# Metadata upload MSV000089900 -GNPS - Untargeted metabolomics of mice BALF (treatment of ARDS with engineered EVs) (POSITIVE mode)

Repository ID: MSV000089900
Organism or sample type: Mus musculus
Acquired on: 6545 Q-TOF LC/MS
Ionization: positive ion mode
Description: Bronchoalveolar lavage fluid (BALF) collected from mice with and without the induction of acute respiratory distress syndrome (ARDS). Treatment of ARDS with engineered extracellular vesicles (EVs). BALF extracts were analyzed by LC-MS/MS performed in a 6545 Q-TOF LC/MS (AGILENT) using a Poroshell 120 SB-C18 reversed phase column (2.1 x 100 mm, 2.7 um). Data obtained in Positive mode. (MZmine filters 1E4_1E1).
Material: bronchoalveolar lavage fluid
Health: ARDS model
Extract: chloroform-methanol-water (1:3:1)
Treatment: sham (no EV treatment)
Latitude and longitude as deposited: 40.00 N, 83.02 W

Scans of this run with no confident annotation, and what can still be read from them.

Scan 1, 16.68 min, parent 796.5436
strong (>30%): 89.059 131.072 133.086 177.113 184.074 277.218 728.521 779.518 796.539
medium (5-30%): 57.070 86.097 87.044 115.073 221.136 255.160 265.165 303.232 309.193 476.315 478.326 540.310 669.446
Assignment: No annotation.

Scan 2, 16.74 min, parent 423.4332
strong (>30%): 84.080 [C5H10N+] 123.117 [C9H15+] 423.433 [precursor]
medium (5-30%): 58.065 [C3H8N+] 350.345 368.200 406.405 [C27H52NO+ loss of NH3] 407.195
weak (<5%): 67.055 85.098 89.059 124.998 186.187 284.295 297.337 349.186 352.031 367.193 368.918 369.201 375.209 405.232
Assignment: Likely formula C27H54N2O ([M+H]+, ion C27H55N2O+). This scan alone may not settle the call.
Structure candidates for C27H54N2O [M+H]+, most likely first: 0.28 N-(2,2,6,6-tetramethylpiperidin-4-yl)octadecanamide, CCCCCCCCCCCCCCCCCC(=O)NC1CC(C)(C)NC(C)(C)C1 | 0.72 something else

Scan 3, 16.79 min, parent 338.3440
strong (>30%): 57.070 [C4H9+] 69.070 [C5H9+] 71.086 [C5H11+] 81.069 [C6H9+] 85.100 [C6H13+] 95.085 [C7H11+] 111.080 [C7H11O+] 114.093 135.113 142.123 [C8H16NO+] 303.309 321.319 338.345 [precursor]
medium (5-30%): 55.052 94.075 97.103 107.088 109.102 [C8H13+] 125.097 [C8H13O+] 128.106 156.139 [C9H18NO+] 181.172
Assignment: Tentatively the lipid FA 22:1 amide (C22H43NO, [M+H]+). This scan alone may not settle the call.

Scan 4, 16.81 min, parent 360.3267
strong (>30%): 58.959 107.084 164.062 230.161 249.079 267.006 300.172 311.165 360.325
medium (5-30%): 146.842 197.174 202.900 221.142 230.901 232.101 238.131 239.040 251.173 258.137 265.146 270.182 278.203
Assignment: Composition C22H43NNaO+; not identified further. This ion alone may not settle the call. Much of the strong signal is not assigned to this ion.

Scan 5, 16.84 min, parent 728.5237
strong (>30%): 86.095 146.982 [C2H5NaO4P+] 545.454 [C33H62NaO4+] 669.450 [C35H67NaO8P+ loss of C3H9N] 728.523 [precursor]
medium (5-30%): 57.071 [C4H9+] 71.086 [C5H11+] 184.073 281.106 413.209 [C19H35NaO6P+] 472.288 523.473 546.456 670.453
weak (<5%): 73.064 211.205 441.240 [C21H39NaO6P+] 477.315 478.318 524.487 665.102 683.413
Assignment: Likely formula C38H76NO8P ([M+Na]+, ion C38H76NNaO8P+). Likely class: Glycerophospholipids.

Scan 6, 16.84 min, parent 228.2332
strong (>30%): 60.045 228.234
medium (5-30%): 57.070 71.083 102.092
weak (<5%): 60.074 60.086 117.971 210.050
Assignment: Ranked ion formulas (unconfirmed): C14H30NO+, score 0.71. Top candidate: [M+H]+ of C14H29NO. Under C14H30NO+: main product ions: 102.092 C5H12NO+, 60.045 C2H6NO+, 57.070 C4H9+.

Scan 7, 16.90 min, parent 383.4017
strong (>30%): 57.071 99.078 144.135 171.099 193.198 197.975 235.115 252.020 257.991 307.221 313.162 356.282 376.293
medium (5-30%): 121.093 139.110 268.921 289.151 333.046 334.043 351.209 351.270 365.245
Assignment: Best ion formula, uncertain: C24H51N2O+. Much of the strong signal is not assigned to this ion.

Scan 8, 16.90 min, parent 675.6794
strong (>30%): 338.343 [C22H44NO+]
medium (5-30%): 71.085 [C5H11+] 83.087 [C6H11+] 95.086 [C7H11+] 97.101 [C7H13+] 121.100 133.087 303.307 321.317 [C22H41O+] 407.141
weak (<5%): 79.054 81.072 109.100 111.118 [C8H15+] 123.115 124.081 128.106 153.129 184.168 240.232 282.283 339.348
Assignment: Best ion formula, uncertain: C44H87N2O2+.

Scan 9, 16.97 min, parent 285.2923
strong (>30%): 130.160 [C8H20N+ (piece *N(CCCC)CCCC)]
medium (5-30%): 57.070 [C4H9+ (piece *CCCC)] 74.098 [C4H12N+] 156.139 [C9H18NO+] 285.292 [precursor]
weak (<5%): 69.070 71.086 100.077 [C5H10NO+] 113.099 131.162
Assignment: Likely 1,1,3,3-Tetrabutylurea, CCCCN(CCCC)C(O)=[N+](CCCC)CCCC (C17H36N2O, [M+H]+).
Structure candidates for C17H37N2O [M+H]+, most likely first: 0.72 1,1,3,3-Tetrabutylurea, CCCCN(CCCC)C(O)=[N+](CCCC)CCCC | 0.28 something else

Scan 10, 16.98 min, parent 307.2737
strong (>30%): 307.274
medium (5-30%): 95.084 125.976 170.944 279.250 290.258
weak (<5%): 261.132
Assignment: Composition C17H36N2NaO+; not identified further. This ion alone may not settle the call.

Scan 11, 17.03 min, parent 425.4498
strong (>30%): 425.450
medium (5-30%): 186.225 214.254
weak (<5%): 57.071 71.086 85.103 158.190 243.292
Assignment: Unknown.

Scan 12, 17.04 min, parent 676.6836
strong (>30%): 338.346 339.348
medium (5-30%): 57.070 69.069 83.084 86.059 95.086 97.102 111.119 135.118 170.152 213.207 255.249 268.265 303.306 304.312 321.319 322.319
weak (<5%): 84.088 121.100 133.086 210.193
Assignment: No confident match or formula.

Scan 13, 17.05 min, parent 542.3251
strong (>30%): 86.096 [C5H12N+] 146.983 [C2H5NaO4P+] 483.252
medium (5-30%): 71.084 87.101 89.059 104.108 [C5H14NO+] 133.085 224.026 268.168 337.276 [C21H37O3+] 359.259 [C23H35O3+] 484.250 542.327 [precursor]
weak (<5%): 83.084 87.045 [C4H7O2+] 97.101 211.170 [C13H23O2+] 295.193 371.229 477.317 510.401
Assignment: Likely formula C26H50NO7P ([M+Na]+, ion C26H50NNaO7P+). Likely class: Glycerophospholipids.

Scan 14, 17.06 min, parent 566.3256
strong (>30%): 146.983 [C2H5NaO4P+] 507.250 [C25H41NaO7P+ loss of C3H9N] 566.328 [precursor]
medium (5-30%): 75.045 [C3H7O2+] 86.096 [C5H12N+] 97.068 104.106 126.101 157.102 [C12H13+] 206.060 [C14H8NO+] 214.121 269.225 309.219 360.327 361.274 369.196 383.257 384.264 [C19H40NNaO3P+] 478.851 508.253 553.337
weak (<5%): 246.229
Assignment: Likely the lipid LPC 20:4 (C28H50NO7P, [M+Na]+).

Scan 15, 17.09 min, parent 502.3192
strong (>30%): 133.102 [C10H13+] 171.102 [C9H15O3+]
medium (5-30%): 69.034 [C4H5O+] 85.066 [C5H9O+] 111.082 127.076 [C7H11O2+] 149.097 [C10H13O+] 153.091 [C9H13O2+] 189.114 [C9H17O4+]
weak (<5%): 57.033 71.048 81.071 99.081 107.084 109.066 123.079 129.093 134.103 141.090 147.080 291.228 361.275
Assignment: Likely CCCc1ccc(C2OC(C(O)CO)C3OC(c4ccc(CCC)cc4)OC(CCC)C3O2)cc1 (C29H40O6, [M+NH4]+). Likely class: Benzene and substituted derivatives.
Structure candidates for C29H40O6 [M+NH4]+, most likely first: 0.79 CCCc1ccc(C2OC(C(O)CO)C3OC(c4ccc(CCC)cc4)OC(CCC)C3O2)cc1 | 0.21 something else
